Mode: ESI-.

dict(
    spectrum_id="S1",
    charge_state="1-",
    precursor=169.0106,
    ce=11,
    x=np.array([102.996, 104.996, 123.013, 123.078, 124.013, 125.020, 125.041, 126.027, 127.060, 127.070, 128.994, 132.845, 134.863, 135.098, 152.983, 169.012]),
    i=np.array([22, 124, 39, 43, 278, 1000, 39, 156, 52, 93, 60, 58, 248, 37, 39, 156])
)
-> Mass differences fit CO2 to 125.020, CH2O2 + H2O to 104.996. It comes off at 6.2 min.

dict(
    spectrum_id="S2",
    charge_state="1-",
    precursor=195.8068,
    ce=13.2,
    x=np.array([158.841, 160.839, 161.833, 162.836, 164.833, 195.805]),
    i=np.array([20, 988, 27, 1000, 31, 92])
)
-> Reads as inorganic or metal-containing ion. It comes off at 5.3 min.

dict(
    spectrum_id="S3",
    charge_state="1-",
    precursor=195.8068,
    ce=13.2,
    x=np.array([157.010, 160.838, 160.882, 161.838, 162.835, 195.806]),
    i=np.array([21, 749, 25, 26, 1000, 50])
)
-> Reads as inorganic or metal-containing ion. It comes off at 6.6 min.

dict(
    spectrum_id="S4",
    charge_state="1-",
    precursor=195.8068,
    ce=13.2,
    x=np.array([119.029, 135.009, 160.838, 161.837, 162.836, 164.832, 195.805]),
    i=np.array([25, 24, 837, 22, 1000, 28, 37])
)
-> Reads as inorganic or metal-containing ion. It comes off at 6.1 min.

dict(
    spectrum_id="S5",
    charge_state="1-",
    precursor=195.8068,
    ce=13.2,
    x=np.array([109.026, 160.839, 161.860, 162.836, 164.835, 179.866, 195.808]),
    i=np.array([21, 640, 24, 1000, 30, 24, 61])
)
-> Reads as inorganic or metal-containing ion. It comes off at 5.7 min.

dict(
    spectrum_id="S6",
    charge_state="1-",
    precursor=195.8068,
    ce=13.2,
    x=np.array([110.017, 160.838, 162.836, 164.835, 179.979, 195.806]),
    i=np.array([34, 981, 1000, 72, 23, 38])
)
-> Reads as inorganic or metal-containing ion. It comes off at 6.8 min.

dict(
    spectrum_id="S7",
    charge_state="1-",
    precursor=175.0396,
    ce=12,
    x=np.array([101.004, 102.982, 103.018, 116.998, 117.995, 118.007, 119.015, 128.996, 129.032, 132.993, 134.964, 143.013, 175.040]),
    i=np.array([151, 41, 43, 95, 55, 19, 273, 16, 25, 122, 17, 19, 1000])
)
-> Probably not a sample metabolite as such: calcium adduct ion, CaC4H11N2O3-. It comes off at 5.1 min.

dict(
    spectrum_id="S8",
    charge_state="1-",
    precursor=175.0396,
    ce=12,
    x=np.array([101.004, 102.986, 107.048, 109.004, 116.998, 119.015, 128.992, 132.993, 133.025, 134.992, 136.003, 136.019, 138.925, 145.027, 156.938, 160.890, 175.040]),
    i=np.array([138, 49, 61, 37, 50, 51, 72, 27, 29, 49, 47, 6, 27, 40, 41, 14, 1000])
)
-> Tentative composition C10H7O3-. This scan alone may not settle the call. It comes off at 6.1 min.

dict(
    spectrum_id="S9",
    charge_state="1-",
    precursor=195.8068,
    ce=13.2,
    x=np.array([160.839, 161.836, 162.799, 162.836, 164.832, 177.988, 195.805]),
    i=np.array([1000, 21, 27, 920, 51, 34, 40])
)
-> Reads as inorganic or metal-containing ion. It comes off at 5.5 min.

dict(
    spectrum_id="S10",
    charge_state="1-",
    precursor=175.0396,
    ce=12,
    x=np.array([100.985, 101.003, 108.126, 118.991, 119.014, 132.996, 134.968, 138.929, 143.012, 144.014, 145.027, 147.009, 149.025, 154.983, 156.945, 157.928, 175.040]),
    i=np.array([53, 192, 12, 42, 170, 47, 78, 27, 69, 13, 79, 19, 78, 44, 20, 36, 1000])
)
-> Tentative composition C10H7O3-. This scan alone may not settle the call. It comes off at 6.3 min.

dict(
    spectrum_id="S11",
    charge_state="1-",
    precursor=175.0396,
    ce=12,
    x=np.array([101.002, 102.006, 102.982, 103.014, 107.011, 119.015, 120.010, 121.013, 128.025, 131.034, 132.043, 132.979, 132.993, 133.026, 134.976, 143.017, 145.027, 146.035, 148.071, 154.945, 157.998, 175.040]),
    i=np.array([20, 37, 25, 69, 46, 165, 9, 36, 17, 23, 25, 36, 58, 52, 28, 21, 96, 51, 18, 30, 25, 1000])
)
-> Tentative composition C10H7O3-. This scan alone may not settle the call. It comes off at 5.5 min.

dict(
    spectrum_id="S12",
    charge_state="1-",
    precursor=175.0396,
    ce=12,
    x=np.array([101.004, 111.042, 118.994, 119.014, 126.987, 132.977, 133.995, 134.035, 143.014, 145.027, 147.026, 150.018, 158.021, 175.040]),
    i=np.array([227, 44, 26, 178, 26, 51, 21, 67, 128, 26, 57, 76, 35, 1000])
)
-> Tentative composition C10H7O3-. This scan alone may not settle the call. It comes off at 4.8 min.

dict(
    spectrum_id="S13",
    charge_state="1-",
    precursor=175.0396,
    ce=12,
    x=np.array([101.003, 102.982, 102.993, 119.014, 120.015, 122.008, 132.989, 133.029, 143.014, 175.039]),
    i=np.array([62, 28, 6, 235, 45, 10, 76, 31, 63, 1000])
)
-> Probably not a sample metabolite as such: calcium adduct ion, CaC4H11N2O3-. It comes off at 5.7 min.

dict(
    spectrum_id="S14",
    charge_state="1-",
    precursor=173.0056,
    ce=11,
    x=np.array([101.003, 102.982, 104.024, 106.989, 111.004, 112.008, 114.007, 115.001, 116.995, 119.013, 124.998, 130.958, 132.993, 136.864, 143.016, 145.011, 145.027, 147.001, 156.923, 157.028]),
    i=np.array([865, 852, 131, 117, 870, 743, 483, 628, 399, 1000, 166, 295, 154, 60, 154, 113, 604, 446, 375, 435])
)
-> Mass differences fit CO to 145.011, C3H6 to 130.958. It comes off at 6.1 min.

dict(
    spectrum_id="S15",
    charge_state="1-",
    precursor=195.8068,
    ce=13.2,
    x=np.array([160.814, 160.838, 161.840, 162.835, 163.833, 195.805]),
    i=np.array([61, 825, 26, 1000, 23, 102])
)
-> Reads as inorganic or metal-containing ion. It comes off at 4.9 min.

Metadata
Organism: Homo sapiens
Instrument: Agilent 6550 QTOF
Clinical group: unexplained infertility
Material: follicular fluid
Method: HILIC negative mode
This injection: sample source: Follicular fluid; fertility status: UI
Study: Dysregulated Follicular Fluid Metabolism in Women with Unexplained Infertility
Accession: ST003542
